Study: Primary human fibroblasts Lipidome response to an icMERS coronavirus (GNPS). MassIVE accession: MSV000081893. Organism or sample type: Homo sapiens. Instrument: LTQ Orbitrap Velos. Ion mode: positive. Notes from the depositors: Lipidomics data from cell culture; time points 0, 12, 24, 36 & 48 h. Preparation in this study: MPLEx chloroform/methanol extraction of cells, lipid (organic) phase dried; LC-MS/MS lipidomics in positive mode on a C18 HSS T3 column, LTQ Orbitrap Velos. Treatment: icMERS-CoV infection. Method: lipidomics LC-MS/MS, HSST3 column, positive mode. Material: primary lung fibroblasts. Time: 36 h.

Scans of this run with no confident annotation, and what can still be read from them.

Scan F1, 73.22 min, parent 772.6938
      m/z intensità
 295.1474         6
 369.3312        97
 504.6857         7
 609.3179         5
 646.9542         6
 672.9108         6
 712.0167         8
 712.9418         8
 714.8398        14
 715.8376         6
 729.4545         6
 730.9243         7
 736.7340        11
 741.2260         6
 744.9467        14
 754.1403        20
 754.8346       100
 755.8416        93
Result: Tentative composition C53H90NO2+. A better scan would help confirm this.

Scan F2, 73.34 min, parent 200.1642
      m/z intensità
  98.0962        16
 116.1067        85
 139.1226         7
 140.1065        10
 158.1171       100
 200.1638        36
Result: C11H22NO2+; most likely C11H21NO2 as [M+H]+. No structure assigned.
Fragment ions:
  98.0962 C6H12N+
  116.1067 C6H14NO+
  140.1065 C8H14NO+
  158.1171 C8H16NO2+
  200.1638 precursor

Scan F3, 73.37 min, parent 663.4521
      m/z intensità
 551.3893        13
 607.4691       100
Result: Ion formula C42H64O4P+; adduct and structure open. A better scan would help confirm this.

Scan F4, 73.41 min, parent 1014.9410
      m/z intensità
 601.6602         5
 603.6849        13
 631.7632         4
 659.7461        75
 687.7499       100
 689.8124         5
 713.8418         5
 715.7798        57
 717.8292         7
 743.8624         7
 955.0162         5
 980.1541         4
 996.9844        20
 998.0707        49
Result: Tentative composition C65H124NO6+.

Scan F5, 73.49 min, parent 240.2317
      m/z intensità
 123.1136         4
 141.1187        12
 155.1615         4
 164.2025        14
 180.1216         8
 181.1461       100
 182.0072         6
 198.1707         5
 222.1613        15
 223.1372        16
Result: Tentative composition C15H30NO+.

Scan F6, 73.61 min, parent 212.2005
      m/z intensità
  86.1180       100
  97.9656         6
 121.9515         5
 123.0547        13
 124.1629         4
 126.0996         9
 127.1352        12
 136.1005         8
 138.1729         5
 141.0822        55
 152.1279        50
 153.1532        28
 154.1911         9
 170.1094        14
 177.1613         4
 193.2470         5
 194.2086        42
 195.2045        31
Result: Tentative composition C13H26NO+. A better scan would help confirm this. Much of the strong signal is not assigned to this ion.

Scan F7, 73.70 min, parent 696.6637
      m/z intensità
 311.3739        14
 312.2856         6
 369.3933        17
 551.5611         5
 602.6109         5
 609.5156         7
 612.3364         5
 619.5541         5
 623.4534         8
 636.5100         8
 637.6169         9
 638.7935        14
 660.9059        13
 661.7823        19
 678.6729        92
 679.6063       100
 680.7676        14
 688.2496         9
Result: Tentative composition C47H86NO2+. A better scan would help confirm this.

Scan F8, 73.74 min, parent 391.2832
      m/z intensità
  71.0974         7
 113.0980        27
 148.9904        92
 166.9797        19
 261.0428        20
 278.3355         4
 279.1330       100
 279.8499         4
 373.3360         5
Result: Tentative composition C24H39O4+. A better scan would help confirm this. Much of the strong signal is not assigned to this ion.

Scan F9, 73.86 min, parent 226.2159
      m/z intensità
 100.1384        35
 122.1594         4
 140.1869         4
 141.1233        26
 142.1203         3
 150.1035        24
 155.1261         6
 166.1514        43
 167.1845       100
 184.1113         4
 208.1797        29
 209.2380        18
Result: Tentative composition C14H28NO+. A better scan would help confirm this. Much of the strong signal is not assigned to this ion.

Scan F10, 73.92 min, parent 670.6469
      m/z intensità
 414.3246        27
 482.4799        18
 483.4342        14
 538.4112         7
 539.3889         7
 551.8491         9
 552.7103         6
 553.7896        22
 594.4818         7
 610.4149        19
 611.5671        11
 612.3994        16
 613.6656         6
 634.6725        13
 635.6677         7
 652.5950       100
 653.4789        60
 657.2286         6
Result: Tentative composition C45H84NO2+. A better scan would help confirm this. Much of the strong signal is not assigned to this ion.

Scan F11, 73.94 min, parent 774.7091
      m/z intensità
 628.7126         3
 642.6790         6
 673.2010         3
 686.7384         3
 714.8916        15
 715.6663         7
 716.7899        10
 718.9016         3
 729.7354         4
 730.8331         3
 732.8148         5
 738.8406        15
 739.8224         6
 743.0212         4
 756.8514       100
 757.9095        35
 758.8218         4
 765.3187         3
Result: Tentative composition C53H92NO2+. A better scan would help confirm this.

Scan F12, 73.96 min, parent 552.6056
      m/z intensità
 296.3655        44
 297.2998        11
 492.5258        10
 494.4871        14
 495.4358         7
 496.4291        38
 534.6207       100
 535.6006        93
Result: Reads as inorganic or metal-containing ion. A better scan would help confirm this.

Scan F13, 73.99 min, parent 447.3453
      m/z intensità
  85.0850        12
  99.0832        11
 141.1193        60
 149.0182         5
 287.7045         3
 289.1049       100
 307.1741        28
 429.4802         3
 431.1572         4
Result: Tentative composition C28H47O4+. A better scan would help confirm this. Much of the strong signal is not assigned to this ion.

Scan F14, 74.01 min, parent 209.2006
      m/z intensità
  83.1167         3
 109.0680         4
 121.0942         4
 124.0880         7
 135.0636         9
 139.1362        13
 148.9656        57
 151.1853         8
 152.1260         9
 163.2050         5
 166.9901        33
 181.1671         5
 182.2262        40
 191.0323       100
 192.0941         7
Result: Ion formula C13H25N2+; adduct and structure open. A better scan would help confirm this. Much of the strong signal is not assigned to this ion.

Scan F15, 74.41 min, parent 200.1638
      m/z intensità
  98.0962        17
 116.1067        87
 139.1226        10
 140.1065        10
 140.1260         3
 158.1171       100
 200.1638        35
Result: C11H22NO2+; most likely C11H21NO2 as [M+H]+. No structure assigned.
Fragment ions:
  98.0962 C6H12N+
  116.1067 C6H14NO+
  140.1065 C8H14NO+
  158.1171 C8H16NO2+
  200.1638 precursor

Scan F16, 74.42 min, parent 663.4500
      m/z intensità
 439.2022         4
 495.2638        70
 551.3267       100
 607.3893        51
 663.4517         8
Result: Likely Tris(2,4-di-tert-butylphenyl)phosphate, CC(C)(C)c1ccc(OP(=O)(Oc2ccc(C(C)(C)C)cc2C(C)(C)C)Oc2ccc(C(C)(C)C)cc2C(C)(C)C)c(C(C)(C)C)c1 or a close isomer (C42H63O4P, [M+H]+). Class: Organic phosphoric acids and derivatives.
Chance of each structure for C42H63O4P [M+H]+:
  Tris(2,4-di-tert-butylphenyl)phosphate, CC(C)(C)c1ccc(OP(=O)(Oc2ccc(C(C)(C)C)cc2C(C)(C)C)Oc2ccc(C(C)(C)C)cc2C(C)(C)C)c(C(C)(C)C)c1 0.40
  tris(3,5-ditert-butylphenyl) phosphate, CC(C)(C)c1cc(OP(=O)(Oc2cc(C(C)(C)C)cc(C(C)(C)C)c2)Oc2cc(C(C)(C)C)cc(C(C)(C)C)c2)cc(C(C)(C)C)c1 0.04
  none of these 0.56
Fragment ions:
  439.2022 C26H32O4P+
  495.2638 C30H40O4P+
  551.3267 C34H48O4P+
  607.3893 C38H56O4P+
  663.4517 precursor

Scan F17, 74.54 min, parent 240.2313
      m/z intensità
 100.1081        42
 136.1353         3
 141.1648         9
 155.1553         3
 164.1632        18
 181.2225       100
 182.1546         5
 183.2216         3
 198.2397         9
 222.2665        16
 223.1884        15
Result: Ion formula C15H30NO+; adduct and structure open. A better scan would help confirm this. Much of the strong signal is not assigned to this ion.

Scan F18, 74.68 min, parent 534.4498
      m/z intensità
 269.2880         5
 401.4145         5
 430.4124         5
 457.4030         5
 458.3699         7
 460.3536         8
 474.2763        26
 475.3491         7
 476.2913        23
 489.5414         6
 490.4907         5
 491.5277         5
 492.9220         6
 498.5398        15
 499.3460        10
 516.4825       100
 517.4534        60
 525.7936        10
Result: Tentative composition C33H60NO4+. A better scan would help confirm this.

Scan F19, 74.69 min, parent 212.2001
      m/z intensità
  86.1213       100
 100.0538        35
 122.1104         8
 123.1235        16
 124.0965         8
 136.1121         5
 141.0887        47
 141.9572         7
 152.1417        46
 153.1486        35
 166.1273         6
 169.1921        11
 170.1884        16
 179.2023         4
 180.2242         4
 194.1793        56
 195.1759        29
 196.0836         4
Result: Tentative composition C13H26NO+. Much of the strong signal is not assigned to this ion.

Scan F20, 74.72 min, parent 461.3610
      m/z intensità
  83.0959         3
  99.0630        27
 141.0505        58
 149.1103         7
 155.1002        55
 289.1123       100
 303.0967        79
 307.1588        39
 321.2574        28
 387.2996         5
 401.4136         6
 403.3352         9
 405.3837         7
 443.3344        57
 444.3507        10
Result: Ion formula C29H49O4+; adduct and structure open. A better scan would help confirm this. Much of the strong signal is not assigned to this ion.

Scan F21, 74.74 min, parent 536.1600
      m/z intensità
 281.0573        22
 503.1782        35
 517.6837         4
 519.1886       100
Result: Reads as siloxane background ion. A better scan would help confirm this.

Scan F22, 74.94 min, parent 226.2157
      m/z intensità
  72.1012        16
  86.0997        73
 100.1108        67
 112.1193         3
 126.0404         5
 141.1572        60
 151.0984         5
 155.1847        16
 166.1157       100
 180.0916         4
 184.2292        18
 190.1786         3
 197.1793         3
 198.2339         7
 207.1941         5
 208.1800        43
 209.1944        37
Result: Tentative composition C14H28NO+. Much of the strong signal is not assigned to this ion.

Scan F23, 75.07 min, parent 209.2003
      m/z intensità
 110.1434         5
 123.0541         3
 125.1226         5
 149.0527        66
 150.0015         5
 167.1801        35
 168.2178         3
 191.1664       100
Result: C13H25N2+; most likely C13H24N2 as [M+H]+. No structure assigned. A better scan would help confirm this.
Fragment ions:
  167.1801 C12H23+

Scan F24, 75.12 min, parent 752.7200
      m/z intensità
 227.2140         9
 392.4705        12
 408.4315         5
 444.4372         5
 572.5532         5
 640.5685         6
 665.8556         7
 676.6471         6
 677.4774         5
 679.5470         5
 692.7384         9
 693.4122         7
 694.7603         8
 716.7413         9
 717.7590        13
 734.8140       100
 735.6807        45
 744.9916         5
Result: Tentative composition C51H94NO2+. A better scan would help confirm this.

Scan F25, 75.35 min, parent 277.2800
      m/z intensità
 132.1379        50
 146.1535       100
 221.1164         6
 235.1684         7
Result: Unknown.
